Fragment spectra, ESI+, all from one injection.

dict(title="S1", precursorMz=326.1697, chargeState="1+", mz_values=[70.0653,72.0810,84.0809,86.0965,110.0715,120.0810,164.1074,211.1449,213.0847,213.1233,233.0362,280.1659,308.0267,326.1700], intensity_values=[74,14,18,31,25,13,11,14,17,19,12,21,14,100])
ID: Ion C13H25N3NaO5+, likely [M+Na]+ of C13H25N3O5; structure open. Another ion of the same compound would help confirm this. RT 1.9 min.

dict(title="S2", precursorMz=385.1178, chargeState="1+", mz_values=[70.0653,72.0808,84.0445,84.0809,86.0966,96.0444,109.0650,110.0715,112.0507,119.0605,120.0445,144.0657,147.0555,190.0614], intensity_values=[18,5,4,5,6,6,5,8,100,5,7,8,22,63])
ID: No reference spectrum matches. Ranked ion formulas (unconfirmed): C15H21N4O6S+, score 0.47. Low-mass fragments fit 112.0507 C4H6N3O+, 110.0715 C5H8N3+, 70.0653 C4H8N+. Often a marker: 70.0653 (proline immonium); isomers are possible. RT 1.9 min.

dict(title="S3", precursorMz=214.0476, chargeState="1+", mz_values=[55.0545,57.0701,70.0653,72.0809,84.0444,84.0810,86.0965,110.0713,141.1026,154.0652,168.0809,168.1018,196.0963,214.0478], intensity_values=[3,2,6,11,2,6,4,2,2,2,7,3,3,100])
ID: Best ion formula, uncertain: C10H9NNaO3+. Another ion of the same compound would help confirm this. RT 2.0 min.

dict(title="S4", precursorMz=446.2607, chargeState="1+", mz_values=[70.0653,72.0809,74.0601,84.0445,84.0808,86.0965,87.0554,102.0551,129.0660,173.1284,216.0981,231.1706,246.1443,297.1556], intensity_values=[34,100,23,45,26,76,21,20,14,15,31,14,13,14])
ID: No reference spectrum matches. Ranked ion formulas (unconfirmed): C19H36N5O7+, score 0.25. Low-mass fragments fit 86.0965 C5H12N+, 84.0445 C4H6NO+, 72.0809 C4H10N+. Often a marker: 86.0965 (leucine or isoleucine immonium), 84.0445 (glutamate or glutamine fragment); isomers are possible. RT 2.0 min.

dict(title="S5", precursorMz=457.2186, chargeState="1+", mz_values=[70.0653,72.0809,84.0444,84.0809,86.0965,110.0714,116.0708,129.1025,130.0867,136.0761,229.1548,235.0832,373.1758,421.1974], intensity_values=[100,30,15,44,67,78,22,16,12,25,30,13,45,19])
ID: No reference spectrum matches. Ranked ion formulas (unconfirmed): C22H29N6O5+, score 0.09. Precursor loses 2 H2O to 421.1974. Low-mass fragments fit 110.0714 C5H8N3+, 86.0965 C5H12N+, 70.0653 C4H8N+. Often a marker: 110.0714 (histidine immonium), 86.0965 (leucine or isoleucine immonium), 70.0653 (proline immonium); isomers are possible. RT 2.0 min.

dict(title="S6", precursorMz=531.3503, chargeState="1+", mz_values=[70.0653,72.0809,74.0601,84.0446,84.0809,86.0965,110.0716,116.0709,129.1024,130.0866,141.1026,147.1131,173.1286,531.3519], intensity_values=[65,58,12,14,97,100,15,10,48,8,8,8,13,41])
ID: Main product ions: 86.0965 C5H12N+, 84.0809 C5H10N+. Ion C24H47N6O7+, likely [M+H]+ of C24H46N6O7; structure open. Likely class: Carboxylic acids and derivatives. RT 2.0 min.

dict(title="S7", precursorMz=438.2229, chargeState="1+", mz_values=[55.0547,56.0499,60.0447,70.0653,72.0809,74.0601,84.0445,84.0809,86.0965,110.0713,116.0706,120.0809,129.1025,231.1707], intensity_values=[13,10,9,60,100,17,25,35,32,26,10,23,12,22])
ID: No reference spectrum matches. Ranked ion formulas (unconfirmed): C21H32N3O7+, score 0.24. Low-mass fragments fit 84.0809 C5H10N+, 72.0809 C4H10N+, 70.0653 C4H8N+. Often a marker: 84.0809 (lysine or pipecolate immonium), 70.0653 (proline immonium); isomers are possible. RT 2.0 min.

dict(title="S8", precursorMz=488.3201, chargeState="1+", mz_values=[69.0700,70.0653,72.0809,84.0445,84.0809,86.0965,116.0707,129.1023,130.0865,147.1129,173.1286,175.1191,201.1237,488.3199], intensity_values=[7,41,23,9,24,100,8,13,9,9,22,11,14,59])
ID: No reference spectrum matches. Formula: undetermined. Low-mass fragments fit 86.0965 C5H12N+, 84.0809 C5H10N+, 70.0653 C4H8N+. Often a marker: 86.0965 (leucine or isoleucine immonium), 84.0809 (lysine or pipecolate immonium), 70.0653 (proline immonium); isomers are possible. RT 2.1 min.

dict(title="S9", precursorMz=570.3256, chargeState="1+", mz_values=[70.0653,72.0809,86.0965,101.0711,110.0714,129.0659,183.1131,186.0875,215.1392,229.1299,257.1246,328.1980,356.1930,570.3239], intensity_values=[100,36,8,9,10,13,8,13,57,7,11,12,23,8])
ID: Peaks explained: 215.1392 C10H19N2O3+, 70.0653 C4H8N+. Best ion formula, uncertain: C25H44N7O8+. RT 2.2 min.

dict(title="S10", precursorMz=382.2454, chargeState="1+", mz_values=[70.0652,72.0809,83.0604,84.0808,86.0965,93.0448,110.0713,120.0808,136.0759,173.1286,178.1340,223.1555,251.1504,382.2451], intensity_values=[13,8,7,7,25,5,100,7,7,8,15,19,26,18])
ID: Assigned ions: 251.1504 C12H19N4O2+, 110.0713 C5H8N3+, 86.0965 C5H12N+. Tentatively CCC(C)C(N)C(=O)NC(Cc1cnc[nH]1)C(=O)NC(CC(C)C)C(=O)O or a related isomer (C18H31N5O4, [M+H]+). RT 2.2 min.
Possible structures for C18H31N5O4 [M+H]+ (probability): CC(C)CC(N)C(=O)NC(Cc1cnc[nH]1)C(=O)NC(CC(C)C)C(=O)O, p=0.15; CCC(C)C(NC(=O)C(Cc1cnc[nH]1)NC(=O)C(N)CC(C)C)C(=O)O, p=0.09; CCC(C)C(N)C(=O)NC(Cc1cnc[nH]1)C(=O)NC(CC(C)C)C(=O)O, p=0.05; CCC(C)C(N)C(=O)NC(Cc1cnc[nH]1)C(=O)NC(C(=O)O)C(C)CC, p=0.04; none of these, p=0.67

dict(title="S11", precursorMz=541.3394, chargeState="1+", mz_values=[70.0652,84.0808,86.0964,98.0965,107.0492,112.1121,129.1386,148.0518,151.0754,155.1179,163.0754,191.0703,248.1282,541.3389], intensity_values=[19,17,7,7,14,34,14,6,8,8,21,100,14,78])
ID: Main product ions: 191.0703 C11H11O3+, 163.0754 C10H11O2+, 112.1121 C7H14N+, 107.0492 C7H7O+, 84.0808 C5H10N+, 70.0652 C4H8N+. Ion C30H45N4O5+, likely [M+H]+ of C30H44N4O5; structure open. RT 2.2 min.

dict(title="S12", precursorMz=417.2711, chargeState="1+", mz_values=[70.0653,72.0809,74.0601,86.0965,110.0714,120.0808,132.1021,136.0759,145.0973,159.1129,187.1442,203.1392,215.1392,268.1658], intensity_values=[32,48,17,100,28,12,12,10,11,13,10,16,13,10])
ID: Ion C19H37N4O6+, likely [M+H]+ of C19H36N4O6; structure open. RT 2.3 min.

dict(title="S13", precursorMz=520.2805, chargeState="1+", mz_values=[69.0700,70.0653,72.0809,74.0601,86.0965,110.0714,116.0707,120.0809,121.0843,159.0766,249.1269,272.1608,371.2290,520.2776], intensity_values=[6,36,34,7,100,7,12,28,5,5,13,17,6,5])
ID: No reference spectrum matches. Ranked ion formulas (unconfirmed): C30H38N3O5+, score 0.27; C22H42N5O7S+, score 0.17. Low-mass fragments fit 86.0965 C5H12N+, 72.0809 C4H10N+, 70.0653 C4H8N+. Often a marker: 86.0965 (leucine or isoleucine immonium), 70.0653 (proline immonium); isomers are possible. RT 2.3 min.

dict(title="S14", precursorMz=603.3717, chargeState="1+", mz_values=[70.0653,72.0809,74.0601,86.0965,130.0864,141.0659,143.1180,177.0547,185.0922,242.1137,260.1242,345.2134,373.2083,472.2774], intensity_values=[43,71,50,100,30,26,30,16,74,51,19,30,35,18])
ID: Fragment formulas: 242.1137 C10H16N3O4+, 185.0922 C8H13N2O3+, 86.0965 C5H12N+, 72.0809 C4H10N+. Best ion formula, uncertain: C27H51N6O9+. RT 2.4 min.

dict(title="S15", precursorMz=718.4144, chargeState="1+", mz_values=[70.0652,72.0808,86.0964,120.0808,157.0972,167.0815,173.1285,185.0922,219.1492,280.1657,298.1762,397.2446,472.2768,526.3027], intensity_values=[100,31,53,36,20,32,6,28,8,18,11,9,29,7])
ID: Assigned ions: 167.0815 C8H11N2O2+, 120.0808 C8H10N+, 86.0964 C5H12N+, 70.0652 C4H8N+. Ion C35H56N7O9+, likely [M+H]+ of C35H55N7O9; structure open. RT 2.4 min.

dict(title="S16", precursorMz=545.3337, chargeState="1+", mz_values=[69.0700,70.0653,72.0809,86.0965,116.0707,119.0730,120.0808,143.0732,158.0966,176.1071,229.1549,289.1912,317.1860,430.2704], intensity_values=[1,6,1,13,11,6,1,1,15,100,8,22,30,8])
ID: Fragments: 317.1860 C18H25N2O3+, 289.1912 C17H25N2O2+, 176.1071 C11H14NO+, 158.0966 C11H12N+, 116.0707 C5H10NO2+, 86.0965 C5H12N+. Ion C29H45N4O6+, likely [M+H]+ of C29H44N4O6; structure open. RT 2.5 min.

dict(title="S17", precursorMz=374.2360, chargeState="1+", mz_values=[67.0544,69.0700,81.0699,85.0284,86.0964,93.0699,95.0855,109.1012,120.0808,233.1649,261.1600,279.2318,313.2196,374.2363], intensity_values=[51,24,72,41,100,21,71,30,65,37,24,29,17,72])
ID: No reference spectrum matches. Ranked ion formulas (unconfirmed): C19H36NO4S+, score 0.67. Top candidate: [M+H]+ of C19H35NO4S. If C19H36NO4S+: assigned ions: 86.0964 C5H12N+, 81.0699 C6H9+. RT 2.5 min.

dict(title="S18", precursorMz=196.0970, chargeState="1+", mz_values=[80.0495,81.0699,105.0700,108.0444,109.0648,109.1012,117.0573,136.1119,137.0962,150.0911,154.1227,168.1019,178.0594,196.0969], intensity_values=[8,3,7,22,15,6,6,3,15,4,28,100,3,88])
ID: Assigned ions: 168.1019 C9H14NO2+, 108.0444 C6H6NO+. Ion C10H14NO3+, likely [M+H]+ of C10H13NO3; structure open. Likely class: Pyridines and derivatives. RT 2.5 min.

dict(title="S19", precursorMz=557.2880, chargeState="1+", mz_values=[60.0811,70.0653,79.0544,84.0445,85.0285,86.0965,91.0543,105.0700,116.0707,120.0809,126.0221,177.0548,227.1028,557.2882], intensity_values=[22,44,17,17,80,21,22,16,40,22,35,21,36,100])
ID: Main product ions: 85.0285 C4H5O2+, 70.0653 C4H8N+. Best ion formula, uncertain: C27H45N2O8S+. RT 2.6 min.
Possible structures for C27H44N2O8S [M+H]+ (probability): C[N+](C)(C)CC(CC(=O)[O-])OC(=O)CCCCC=CCC=CCC=CCC=CCC(=O)NCCS(=O)(=O)O (in silico), p=0.12; none of these, p=0.88

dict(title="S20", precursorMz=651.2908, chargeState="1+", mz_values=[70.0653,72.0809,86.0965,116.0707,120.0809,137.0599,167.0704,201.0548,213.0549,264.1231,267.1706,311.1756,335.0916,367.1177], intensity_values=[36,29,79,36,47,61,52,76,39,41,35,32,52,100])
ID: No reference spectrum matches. Ranked ion formulas (unconfirmed): C35H43N2O10+, score 0.17. Low-mass fragments fit 120.0809 C8H10N+, 86.0965 C5H12N+, 70.0653 C4H8N+. Often a marker: 120.0809 (phenylalanine immonium), 86.0965 (leucine or isoleucine immonium), 70.0653 (proline immonium); isomers are possible. RT 2.6 min.

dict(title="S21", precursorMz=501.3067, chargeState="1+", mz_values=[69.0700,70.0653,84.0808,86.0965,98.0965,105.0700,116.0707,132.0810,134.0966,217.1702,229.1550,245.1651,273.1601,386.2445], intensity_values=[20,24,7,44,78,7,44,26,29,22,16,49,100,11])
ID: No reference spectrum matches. Ranked ion formulas (unconfirmed): C27H41N4O5+, score 0.46. Low-mass fragments fit 116.0707 C5H10NO2+, 98.0965 C6H12N+, 86.0965 C5H12N+. Often a marker: 86.0965 (leucine or isoleucine immonium); isomers are possible. RT 2.6 min.

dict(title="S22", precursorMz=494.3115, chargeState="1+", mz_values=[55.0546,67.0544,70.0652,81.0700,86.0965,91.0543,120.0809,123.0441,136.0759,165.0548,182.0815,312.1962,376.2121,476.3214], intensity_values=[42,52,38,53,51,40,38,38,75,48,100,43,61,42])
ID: Ion C27H44NO7+, likely [M+H]+ of C27H43NO7; structure open. Likely class: Carboxylic acids and derivatives. RT 2.6 min.

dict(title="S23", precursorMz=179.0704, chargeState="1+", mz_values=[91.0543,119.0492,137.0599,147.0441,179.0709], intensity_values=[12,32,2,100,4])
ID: Fragment formulas: 147.0441 C9H7O2+, 119.0492 C8H7O+, 91.0543 C7H7+. Tentatively Methyl 4-hydroxycinnamate, COC(=O)C=Cc1ccc(O)cc1 (C10H10O3, [M+H]+). Likely class: Cinnamic acids and derivatives. RT 2.6 min.
Possible structures for C10H10O3 [M+H]+ (probability): Methyl 4-hydroxycinnamate, COC(=O)C=Cc1ccc(O)cc1, p=0.66; methyl (2E)-3-(3-hydroxyphenyl)acrylate, COC(=O)C=Cc1cccc(O)c1, p=0.04; none of these, p=0.30

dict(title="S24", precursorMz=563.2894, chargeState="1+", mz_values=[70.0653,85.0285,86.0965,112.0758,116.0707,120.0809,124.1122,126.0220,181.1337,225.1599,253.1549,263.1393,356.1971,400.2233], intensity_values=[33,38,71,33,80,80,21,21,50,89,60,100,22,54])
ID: Assigned ions: 263.1393 C14H19N2O3+, 225.1599 C12H21N2O2+, 120.0809 C8H10N+. Ion C28H43N4O6S+, likely [M+H]+ of C28H42N4O6S; structure open. RT 2.7 min.

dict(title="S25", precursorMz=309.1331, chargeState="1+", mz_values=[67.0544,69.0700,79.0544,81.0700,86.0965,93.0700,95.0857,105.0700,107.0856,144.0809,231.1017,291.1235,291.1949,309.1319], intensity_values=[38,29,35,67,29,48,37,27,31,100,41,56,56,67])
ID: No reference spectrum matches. Formula: undetermined. Precursor loses H2O to 291.1235. Low-mass fragments fit 144.0809 C10H10N+, 93.0700 C7H9+, 81.0700 C6H9+. RT 2.7 min.

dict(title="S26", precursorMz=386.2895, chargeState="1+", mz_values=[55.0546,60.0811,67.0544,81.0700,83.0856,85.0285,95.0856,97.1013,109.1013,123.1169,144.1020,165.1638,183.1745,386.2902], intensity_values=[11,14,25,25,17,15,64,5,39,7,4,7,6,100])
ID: The ion is C21H40NO5+. RT 2.7 min.

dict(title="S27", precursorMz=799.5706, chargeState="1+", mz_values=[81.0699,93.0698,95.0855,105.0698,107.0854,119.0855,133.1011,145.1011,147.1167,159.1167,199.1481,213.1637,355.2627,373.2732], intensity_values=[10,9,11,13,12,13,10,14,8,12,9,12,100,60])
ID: Best ion formula, uncertain: C48H79O9+. Another ion of the same compound would help confirm this. RT 2.7 min.

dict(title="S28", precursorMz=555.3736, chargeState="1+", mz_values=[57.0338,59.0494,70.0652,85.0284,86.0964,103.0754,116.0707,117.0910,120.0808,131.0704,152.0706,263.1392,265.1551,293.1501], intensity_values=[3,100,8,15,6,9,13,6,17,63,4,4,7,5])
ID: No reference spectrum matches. Formula: undetermined. Low-mass fragments fit 131.0704 C6H11O3+, 120.0808 C8H10N+, 59.0494 C3H7O+. Often a marker: 120.0808 (phenylalanine immonium); isomers are possible. RT 2.8 min.

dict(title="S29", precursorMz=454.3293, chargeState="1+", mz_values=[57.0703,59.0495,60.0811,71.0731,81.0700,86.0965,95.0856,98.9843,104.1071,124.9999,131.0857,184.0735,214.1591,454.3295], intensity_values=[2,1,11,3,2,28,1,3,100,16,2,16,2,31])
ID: Main product ions: 184.0735 C5H15NO4P+, 124.9999 C2H6O4P+, 104.1071 C5H14NO+, 86.0965 C5H12N+. Probably LPC O-14:0, C22H48NO6P, as [M+H]+. RT 2.9 min.

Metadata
Organism or sample type: Mus musculus
Mass spectrometer: Q Exactive
Study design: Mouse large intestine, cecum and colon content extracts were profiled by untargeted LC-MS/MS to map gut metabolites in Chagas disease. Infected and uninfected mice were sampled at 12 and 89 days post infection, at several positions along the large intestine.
Treatment: Trypanosoma cruzi infection
Material: colon contents
Time: 12 days post infection
Method: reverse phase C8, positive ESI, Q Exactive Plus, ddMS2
Data set: Mice GIMap Large-Intestine Positive
MassIVE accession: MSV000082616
